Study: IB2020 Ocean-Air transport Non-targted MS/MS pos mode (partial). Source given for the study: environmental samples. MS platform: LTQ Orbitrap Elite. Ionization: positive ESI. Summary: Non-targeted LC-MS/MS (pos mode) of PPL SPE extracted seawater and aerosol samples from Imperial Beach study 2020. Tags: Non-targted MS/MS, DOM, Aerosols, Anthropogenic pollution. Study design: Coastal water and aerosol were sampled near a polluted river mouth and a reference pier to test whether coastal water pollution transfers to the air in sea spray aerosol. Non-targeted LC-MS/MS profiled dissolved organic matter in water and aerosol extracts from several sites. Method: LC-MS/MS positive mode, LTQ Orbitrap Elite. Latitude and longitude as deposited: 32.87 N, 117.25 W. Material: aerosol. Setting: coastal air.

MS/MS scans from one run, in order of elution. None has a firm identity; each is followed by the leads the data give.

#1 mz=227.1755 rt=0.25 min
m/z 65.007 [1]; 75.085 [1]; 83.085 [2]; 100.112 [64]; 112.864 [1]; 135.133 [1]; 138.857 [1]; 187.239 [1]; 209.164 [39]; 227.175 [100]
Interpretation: Ion C12H23N2O2+, likely [M+H]+ of C12H22N2O2; structure open. Confidence 0.83.
Possible structures for C12H22N2O2 [M+H]+ (probability): 1,8-diazacyclotetradecane-2,7-dione, O=C1CCCCC(=O)NCCCCCCN1: 0.38; other: 0.62
Annotated peaks: 100.112: C6H14N+ (loss of C6H9NO2); 209.164: C12H21N2O+ (loss of H2O); 227.175: precursor

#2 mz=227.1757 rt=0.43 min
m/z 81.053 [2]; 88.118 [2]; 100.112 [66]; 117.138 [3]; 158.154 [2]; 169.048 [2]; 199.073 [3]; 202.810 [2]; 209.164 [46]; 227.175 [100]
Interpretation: Ion C12H23N2O2+, likely [M+H]+ of C12H22N2O2; structure open. Confidence 0.82.
Possible structures for C12H22N2O2 [M+H]+ (probability): 1,8-diazacyclotetradecane-2,7-dione, O=C1CCCCC(=O)NCCCCCCN1: 0.37; other: 0.63
Annotated peaks: 100.112: C6H14N+ (loss of C6H9NO2); 117.138: C6H17N2+ (loss of C6H6O2); 209.164: C12H21N2O+ (loss of H2O); 227.175: precursor

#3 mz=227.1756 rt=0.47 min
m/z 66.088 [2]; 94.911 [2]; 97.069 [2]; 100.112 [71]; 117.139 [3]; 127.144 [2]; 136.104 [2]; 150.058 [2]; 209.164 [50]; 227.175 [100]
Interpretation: Ion C12H23N2O2+, likely [M+H]+ of C12H22N2O2; structure open. Confidence 0.83.
Possible structures for C12H22N2O2 [M+H]+ (probability): 1,8-diazacyclotetradecane-2,7-dione, O=C1CCCCC(=O)NCCCCCCN1: 0.37; other: 0.63
Annotated peaks: 100.112: C6H14N+ (loss of C6H9NO2); 209.164: C12H21N2O+ (loss of H2O); 227.175: precursor

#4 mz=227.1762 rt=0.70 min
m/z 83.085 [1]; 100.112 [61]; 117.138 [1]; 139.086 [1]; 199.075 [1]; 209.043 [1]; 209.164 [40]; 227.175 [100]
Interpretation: Ion C12H23N2O2+, likely [M+H]+ of C12H22N2O2; structure open. Confidence 0.84.
Possible structures for C12H22N2O2 [M+H]+ (probability): 1,8-diazacyclotetradecane-2,7-dione, O=C1CCCCC(=O)NCCCCCCN1: 0.38; other: 0.62
Annotated peaks: 100.112: C6H14N+ (loss of C6H9NO2); 209.164: C12H21N2O+ (loss of H2O); 227.175: precursor

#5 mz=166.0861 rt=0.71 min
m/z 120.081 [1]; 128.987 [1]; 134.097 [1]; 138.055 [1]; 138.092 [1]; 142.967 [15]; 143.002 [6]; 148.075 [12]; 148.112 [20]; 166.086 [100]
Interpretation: Ion C9H12NO2+, likely [M+H]+ of C9H11NO2; structure open.

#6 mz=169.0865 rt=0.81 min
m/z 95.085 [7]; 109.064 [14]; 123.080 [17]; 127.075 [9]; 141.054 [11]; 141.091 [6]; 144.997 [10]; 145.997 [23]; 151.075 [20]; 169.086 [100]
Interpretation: Ion C9H13O3+, likely [M+H]+ of C9H12O3; structure open. Confidence 0.79.
Annotated peaks: 95.085: C7H11+ (loss of C2H2O3); 109.064: C7H9O+ (loss of C2H4O2); 123.080: C8H11O+ (loss of CH2O2); 127.075: C7H11O2+ (loss of C2H2O); 141.054: C7H9O3+ (loss of C2H4); 141.091: C8H13O2+ (loss of CO); 151.075: C9H11O2+ (loss of H2O); 169.086: precursor

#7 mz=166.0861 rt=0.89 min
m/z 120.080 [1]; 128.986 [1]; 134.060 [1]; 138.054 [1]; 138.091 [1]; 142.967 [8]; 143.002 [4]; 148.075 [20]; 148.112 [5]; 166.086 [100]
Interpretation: Ion C9H12NO2+, likely [M+H]+ of C9H11NO2; structure open. Confidence 0.87.
Annotated peaks: 120.080: C8H10N+ (loss of CH2O2); 134.060: C8H8NO+ (loss of CH4O); 138.091: C8H12NO+ (loss of CO); 148.075: C9H10NO+ (loss of H2O); 166.086: precursor

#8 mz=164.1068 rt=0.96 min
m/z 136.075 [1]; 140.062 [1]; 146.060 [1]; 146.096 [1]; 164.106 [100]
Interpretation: The ion is C10H14NO+. Confidence 0.99.
Annotated peaks: 136.075: C8H10NO+ (loss of C2H4); 146.096: C10H12N+ (loss of H2O); 164.106: precursor

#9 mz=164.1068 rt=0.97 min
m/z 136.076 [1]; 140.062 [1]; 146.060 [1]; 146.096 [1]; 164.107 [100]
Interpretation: Ion C10H14NO+, likely [M+H]+ of C10H13NO; structure open. Confidence 0.70.
Possible structures for C10H13NO [M+H]+ (probability): Methcathinone, CNC(C)C(=O)c1ccccc1: 0.17; other: 0.83
Annotated peaks: 136.076: C8H10NO+ (loss of C2H4); 146.096: C10H12N+ (loss of H2O); 164.107: precursor

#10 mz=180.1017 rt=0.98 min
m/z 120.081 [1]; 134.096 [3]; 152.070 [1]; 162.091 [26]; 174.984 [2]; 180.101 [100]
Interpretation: [M+H]+ of C10H13NO2; best candidate, uncertain: fusaric acid, CCCCc1ccc(C(=O)O)nc1. Confidence 0.66.
Possible structures for C10H13NO2 [M+H]+ (probability): fusaric acid, CCCCc1ccc(C(=O)O)nc1: 0.66; other: 0.34
Annotated peaks: 134.096: C9H12N+ (loss of CH2O2); 162.091: C10H12NO+ (loss of H2O); 180.101: precursor

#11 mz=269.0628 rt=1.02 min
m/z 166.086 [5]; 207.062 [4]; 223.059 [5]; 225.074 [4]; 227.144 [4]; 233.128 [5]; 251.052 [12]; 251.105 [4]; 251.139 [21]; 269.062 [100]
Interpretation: Ion formula probably C10H14NaO7+.

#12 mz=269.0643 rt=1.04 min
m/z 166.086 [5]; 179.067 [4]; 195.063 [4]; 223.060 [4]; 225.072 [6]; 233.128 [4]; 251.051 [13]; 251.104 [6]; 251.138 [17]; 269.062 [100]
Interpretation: Ion formula probably C10H14NaO7+.

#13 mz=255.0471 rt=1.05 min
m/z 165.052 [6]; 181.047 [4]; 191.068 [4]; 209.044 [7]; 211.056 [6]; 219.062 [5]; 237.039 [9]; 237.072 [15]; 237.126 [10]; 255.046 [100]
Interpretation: Ion formula probably C9H12NaO7+.

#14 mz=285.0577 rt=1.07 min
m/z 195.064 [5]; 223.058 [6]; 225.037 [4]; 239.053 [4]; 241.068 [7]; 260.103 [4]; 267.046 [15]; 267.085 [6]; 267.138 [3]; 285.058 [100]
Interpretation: Ion formula probably C10H14NaO8+.

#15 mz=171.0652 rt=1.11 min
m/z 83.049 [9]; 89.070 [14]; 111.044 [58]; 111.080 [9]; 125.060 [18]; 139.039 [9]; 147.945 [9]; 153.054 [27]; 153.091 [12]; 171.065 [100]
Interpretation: Ion C8H11O4+, likely [M+H]+ of C8H10O4; structure open. Confidence 0.84.
Annotated peaks: 83.049: C5H7O+ (loss of C3H4O3); 111.044: C6H7O2+ (loss of C2H4O2); 125.060: C7H9O2+ (loss of CH2O2); 139.039: C7H7O3+ (loss of CH4O); 153.054: C8H9O3+ (loss of H2O); 171.065: precursor

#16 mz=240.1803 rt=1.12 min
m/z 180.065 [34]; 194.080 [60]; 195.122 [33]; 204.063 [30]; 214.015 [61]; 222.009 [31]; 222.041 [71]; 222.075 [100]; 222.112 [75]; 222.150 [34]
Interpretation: The ion is C10H26NO5+. A better scan would help confirm this.

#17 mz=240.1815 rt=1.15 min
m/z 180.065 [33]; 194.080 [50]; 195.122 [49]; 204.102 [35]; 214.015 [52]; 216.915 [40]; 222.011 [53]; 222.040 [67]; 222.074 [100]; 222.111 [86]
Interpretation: Unknown.

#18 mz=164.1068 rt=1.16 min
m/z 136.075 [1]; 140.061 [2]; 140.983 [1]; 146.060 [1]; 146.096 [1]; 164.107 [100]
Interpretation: Ion C10H14NO+, likely [M+H]+ of C10H13NO; structure open.

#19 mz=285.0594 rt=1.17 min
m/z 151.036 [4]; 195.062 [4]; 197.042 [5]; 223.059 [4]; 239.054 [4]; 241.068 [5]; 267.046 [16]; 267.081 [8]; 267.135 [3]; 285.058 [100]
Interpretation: Losses from the precursor: CO2 to 241.068, CH2O2 to 239.054.

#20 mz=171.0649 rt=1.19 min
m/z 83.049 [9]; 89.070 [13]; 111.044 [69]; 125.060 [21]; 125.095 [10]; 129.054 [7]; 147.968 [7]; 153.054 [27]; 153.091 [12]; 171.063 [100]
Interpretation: Ion C8H11O4+, likely [M+H]+ of C8H10O4; structure open. Confidence 0.84.
Annotated peaks: 83.049: C5H7O+ (loss of C3H4O3); 111.044: C6H7O2+ (loss of C2H4O2); 125.060: C7H9O2+ (loss of CH2O2); 129.054: C6H9O3+ (loss of C2H2O); 153.054: C8H9O3+ (loss of H2O); 171.063: precursor

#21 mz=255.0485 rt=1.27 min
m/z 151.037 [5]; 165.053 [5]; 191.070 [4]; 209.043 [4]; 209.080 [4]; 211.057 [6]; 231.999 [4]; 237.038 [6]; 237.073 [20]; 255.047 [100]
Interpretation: Losses from the precursor: H2O to 237.038, CH2O2 to 209.043.

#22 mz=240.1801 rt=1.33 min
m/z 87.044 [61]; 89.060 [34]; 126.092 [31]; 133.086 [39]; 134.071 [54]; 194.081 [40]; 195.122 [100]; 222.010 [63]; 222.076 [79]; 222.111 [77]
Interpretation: The ion is C10H26NO5+. A better scan would help confirm this.

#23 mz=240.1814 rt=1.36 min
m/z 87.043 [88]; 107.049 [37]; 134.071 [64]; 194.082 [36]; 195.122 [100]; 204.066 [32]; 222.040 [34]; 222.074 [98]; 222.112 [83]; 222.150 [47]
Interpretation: Losses from the precursor: C2H7N to 195.122.

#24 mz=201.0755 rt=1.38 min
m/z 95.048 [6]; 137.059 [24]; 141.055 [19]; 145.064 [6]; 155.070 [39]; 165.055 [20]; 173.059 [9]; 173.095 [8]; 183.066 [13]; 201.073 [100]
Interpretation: Losses from the precursor: 2 H2O to 165.055, CH2O2 to 155.070, C2H4O2 to 141.055, CH2O2 + H2O to 137.059. Tentative formulas, best first: C9H13O5+ 0.93. The first would be C9H12O5 as [M+H]+. Under C9H13O5+: assigned ions: 165.055 C9H9O3+, 155.070 C8H11O3+, 141.055 C7H9O3+, 137.059 C8H9O2+, 95.048 C6H7O+.

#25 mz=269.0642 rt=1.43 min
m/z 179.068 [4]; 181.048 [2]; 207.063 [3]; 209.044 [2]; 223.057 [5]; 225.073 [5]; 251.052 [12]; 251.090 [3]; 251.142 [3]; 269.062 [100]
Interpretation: Ion formula probably C10H14NaO7+. Confidence 0.78.
Annotated peaks: 179.068: C8H12NaO3+ (loss of C2H2O4); 181.048: C9H9O4+ (loss of CH5NaO3); 207.063: C9H12NaO4+ (loss of CH2O3); 209.044: C10H9O5+ (loss of H5NaO2); 223.057: C9H12NaO5+ (loss of CH2O2); 225.073: C9H14NaO5+ (loss of CO2); 251.052: C10H12NaO6+ (loss of H2O); 269.062: precursor

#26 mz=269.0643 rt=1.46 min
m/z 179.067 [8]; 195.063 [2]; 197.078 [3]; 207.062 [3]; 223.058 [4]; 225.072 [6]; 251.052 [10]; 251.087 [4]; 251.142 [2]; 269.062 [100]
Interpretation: Ion formula probably C10H14NaO7+. Confidence 0.78.
Annotated peaks: 179.067: C8H12NaO3+ (loss of C2H2O4); 197.078: C8H14NaO4+ (loss of C2O3); 207.062: C9H12NaO4+ (loss of CH2O3); 225.072: C9H14NaO5+ (loss of CO2); 251.052: C10H12NaO6+ (loss of H2O); 269.062: precursor

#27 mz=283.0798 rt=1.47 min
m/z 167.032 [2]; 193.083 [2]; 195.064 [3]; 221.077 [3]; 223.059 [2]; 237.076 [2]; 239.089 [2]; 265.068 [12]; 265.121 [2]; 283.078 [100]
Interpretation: Losses from the precursor: CO2 to 239.089, C2H4O2 to 223.059.

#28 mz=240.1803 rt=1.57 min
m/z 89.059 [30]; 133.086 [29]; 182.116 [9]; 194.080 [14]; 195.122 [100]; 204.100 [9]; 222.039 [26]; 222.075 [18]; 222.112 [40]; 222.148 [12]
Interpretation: The ion is C10H26NO5+. A better scan would help confirm this.

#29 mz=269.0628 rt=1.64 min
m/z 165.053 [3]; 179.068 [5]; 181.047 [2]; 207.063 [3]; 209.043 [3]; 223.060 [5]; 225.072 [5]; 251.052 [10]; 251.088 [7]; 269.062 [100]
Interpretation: Ion C10H14NaO7+, likely [M+Na]+ of C10H14O7; structure open. Confidence 0.80.
Annotated peaks: 179.068: C8H12NaO3+ (loss of C2H2O4); 181.047: C7H10NaO4+ (loss of C3H4O3); 209.043: C10H9O5+ (loss of H5NaO2); 225.072: C9H14NaO5+ (loss of CO2); 251.052: C10H12NaO6+ (loss of H2O); 269.062: precursor

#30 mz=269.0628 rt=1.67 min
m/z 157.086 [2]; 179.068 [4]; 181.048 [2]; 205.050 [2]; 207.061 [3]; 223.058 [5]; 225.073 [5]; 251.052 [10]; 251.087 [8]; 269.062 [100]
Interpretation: Ion C10H14NaO7+, likely [M+Na]+ of C10H14O7; structure open. Confidence 0.81.
Annotated peaks: 157.086: C8H13O3+ (loss of C2HNaO4); 181.048: C7H10NaO4+ (loss of C3H4O3); 207.061: C9H12NaO4+ (loss of CH2O3); 223.058: C9H12NaO5+ (loss of CH2O2); 225.073: C9H14NaO5+ (loss of CO2); 251.052: C10H12NaO6+ (loss of H2O); 269.062: precursor
